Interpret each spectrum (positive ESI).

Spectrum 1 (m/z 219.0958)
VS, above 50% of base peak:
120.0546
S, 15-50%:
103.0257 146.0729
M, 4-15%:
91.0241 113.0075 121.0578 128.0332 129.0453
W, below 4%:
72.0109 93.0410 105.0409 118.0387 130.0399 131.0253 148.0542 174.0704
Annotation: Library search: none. No confident formula. Mass differences fit C3H9NO2 to 128.0332. Low-mass fragments fit 129.0453 C8H5N2+. Eluted at 152 s.

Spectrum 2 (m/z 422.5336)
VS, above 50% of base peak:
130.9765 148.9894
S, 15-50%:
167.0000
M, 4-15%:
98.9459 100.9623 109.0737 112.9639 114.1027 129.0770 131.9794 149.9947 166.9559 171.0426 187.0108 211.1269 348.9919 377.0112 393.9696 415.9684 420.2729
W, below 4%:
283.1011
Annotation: Likely inorganic or metal-containing ion. Eluted at 290 s.

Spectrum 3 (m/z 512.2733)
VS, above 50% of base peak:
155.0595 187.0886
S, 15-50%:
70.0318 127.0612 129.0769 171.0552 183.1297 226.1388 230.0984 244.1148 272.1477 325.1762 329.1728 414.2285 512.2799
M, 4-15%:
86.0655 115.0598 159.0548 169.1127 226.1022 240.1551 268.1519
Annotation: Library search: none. No confident formula. Low-mass fragments fit 159.0548 C9H7N2O+. Eluted at 149 s.

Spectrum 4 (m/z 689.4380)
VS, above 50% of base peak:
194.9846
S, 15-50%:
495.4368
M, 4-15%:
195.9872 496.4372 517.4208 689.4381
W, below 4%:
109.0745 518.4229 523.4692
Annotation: Best ion formula, uncertain: C34H67NaO10P+. Eluted at 351 s.
Peak formulas, by exact mass: 495.4368 = C29H60NaO4+ | 689.4381 = C34H67NaO10P+ (precursor)

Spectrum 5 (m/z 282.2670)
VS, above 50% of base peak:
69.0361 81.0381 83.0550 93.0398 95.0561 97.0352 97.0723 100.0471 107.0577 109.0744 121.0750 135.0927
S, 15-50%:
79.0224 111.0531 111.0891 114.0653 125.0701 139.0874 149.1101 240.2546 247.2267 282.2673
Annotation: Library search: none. No confident formula. Eluted at 359 s.

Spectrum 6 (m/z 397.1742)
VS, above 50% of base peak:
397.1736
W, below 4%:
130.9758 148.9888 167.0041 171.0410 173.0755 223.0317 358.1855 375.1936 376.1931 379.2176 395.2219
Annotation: Best ion formula, uncertain: C20H26N2NaO5+. This scan alone may not settle the call. Eluted at 276 s.

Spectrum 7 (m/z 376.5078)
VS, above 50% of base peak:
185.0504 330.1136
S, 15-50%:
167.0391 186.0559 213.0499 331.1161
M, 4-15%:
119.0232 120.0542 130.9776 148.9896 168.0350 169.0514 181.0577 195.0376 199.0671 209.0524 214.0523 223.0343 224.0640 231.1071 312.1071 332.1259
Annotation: Likely inorganic or metal-containing ion. This scan alone may not settle the call. Eluted at 245 s.

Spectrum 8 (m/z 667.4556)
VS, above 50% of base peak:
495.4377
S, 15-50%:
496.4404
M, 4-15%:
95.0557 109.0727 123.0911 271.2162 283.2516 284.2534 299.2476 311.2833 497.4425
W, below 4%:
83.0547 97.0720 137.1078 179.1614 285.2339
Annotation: Best ion formula, uncertain: C34H68O10P+. This scan alone may not settle the call. Eluted at 369 s.

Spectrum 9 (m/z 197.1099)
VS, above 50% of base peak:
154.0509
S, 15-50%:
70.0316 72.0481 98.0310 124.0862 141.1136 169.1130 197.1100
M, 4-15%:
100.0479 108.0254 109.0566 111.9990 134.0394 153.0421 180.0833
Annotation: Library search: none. No confident formula. Mass differences fit NH3 to 180.0833. Eluted at 324 s.

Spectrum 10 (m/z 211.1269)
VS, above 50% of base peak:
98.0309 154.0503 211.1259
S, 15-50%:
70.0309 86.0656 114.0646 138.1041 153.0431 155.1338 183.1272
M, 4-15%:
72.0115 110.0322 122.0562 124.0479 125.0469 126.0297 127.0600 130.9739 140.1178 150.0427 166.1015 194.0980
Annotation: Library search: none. No confident formula. Eluted at 318 s.

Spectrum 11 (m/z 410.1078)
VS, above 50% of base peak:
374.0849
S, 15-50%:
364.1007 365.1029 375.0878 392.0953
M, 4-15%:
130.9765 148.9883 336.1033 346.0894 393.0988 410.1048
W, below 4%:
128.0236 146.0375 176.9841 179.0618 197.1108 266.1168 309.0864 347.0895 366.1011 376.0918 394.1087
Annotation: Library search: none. No confident formula. Mass differences fit H2O to 392.0953, 2 H2O to 374.0849, CH2O2 to 364.1007. Eluted at 261 s.

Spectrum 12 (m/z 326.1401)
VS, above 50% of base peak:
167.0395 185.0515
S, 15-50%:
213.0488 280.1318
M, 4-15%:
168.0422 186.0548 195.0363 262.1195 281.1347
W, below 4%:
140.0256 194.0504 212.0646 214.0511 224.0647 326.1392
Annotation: Best ion formula, uncertain: C19H20NO4+. Much of the strong signal is not assigned to this ion. Eluted at 277 s.

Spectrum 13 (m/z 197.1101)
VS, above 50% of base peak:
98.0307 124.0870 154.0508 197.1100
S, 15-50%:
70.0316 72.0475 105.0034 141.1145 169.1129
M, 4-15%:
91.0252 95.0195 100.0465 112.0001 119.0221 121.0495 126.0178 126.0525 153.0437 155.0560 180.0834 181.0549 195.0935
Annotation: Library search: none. No confident formula. Mass differences fit NH3 to 180.0834. Eluted at 287 s.

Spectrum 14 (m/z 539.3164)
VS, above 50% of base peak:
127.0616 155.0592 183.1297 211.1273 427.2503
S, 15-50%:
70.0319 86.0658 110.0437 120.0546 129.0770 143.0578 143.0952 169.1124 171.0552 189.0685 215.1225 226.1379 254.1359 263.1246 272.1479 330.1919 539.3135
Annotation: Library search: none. No confident formula. Eluted at 168 s.

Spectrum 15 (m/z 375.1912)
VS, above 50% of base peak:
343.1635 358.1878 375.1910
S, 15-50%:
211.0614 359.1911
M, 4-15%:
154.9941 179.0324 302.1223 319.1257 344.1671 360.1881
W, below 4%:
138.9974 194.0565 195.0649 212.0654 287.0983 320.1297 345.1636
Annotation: Best ion formula, uncertain: C20H27N2O5+. Another ion of the same compound would help confirm this. Eluted at 275 s.

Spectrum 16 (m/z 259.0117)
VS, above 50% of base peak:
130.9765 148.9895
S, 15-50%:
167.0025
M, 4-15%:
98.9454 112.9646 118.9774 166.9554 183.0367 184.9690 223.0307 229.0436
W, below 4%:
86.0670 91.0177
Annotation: Likely inorganic or metal-containing ion. This scan alone may not settle the call. Eluted at 266 s.

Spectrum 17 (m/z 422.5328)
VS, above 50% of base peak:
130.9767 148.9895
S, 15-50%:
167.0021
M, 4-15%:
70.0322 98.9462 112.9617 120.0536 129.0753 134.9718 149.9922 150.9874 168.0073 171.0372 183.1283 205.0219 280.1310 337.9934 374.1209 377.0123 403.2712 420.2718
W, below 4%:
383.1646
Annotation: Likely inorganic or metal-containing ion. Eluted at 245 s.

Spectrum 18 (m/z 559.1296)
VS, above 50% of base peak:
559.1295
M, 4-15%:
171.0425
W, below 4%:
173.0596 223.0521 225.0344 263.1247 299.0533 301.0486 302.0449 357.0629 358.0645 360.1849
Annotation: Best ion formula, uncertain: C26H25ClN6NaO3S+. This scan alone may not settle the call. Eluted at 373 s.
Possible structures for C26H25ClN6O3S [M+Na]+ (probability): 0.08 N#CCCN(C1CCCC1)S(=O)(=O)c1ccc(Nc2ncc3c(n2)-c2ccc(Cl)cc2NC(=O)C3)cc1 | 0.03 [C-]#[N+]CCN(C1CCCC1)S(=O)(=O)c1ccc(Nc2ncc3c(n2)-c2ccc(Cl)cc2NC(=O)C3)cc1 | 0.89 not listed

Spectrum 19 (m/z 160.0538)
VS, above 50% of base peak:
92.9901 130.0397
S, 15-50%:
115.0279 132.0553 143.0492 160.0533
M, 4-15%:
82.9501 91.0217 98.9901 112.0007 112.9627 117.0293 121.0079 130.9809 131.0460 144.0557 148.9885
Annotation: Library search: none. No confident formula. Eluted at 263 s.

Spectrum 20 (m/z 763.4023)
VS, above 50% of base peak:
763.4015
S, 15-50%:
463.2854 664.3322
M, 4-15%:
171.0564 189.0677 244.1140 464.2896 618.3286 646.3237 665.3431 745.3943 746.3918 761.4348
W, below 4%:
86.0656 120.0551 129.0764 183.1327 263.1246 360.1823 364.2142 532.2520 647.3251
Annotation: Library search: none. No confident formula. Low-mass fragments fit 120.0551 C6H6N3+. Eluted at 242 s.

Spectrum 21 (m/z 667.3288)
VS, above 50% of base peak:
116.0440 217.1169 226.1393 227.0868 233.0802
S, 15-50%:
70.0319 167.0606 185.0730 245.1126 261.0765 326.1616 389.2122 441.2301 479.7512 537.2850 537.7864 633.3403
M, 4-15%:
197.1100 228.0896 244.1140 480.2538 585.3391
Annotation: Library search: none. No confident formula. Mass differences fit H2S to 633.3403. Low-mass fragments fit 167.0606 C11H7N2+. Eluted at 187 s.

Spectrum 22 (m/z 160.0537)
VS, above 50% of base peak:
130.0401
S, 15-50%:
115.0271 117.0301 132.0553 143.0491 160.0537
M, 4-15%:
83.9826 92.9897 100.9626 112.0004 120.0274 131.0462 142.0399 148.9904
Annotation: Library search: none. No confident formula. Eluted at 289 s.

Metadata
Source: Micrococcus sp.
MS platform: impact HD
Run details: material: culture extract of skin isolate; medium: TSB; setting: human skin isolate; extract: SPE HLB, 100% MeOH elution
Project: Human Skin Microbiome Isolates
Tags: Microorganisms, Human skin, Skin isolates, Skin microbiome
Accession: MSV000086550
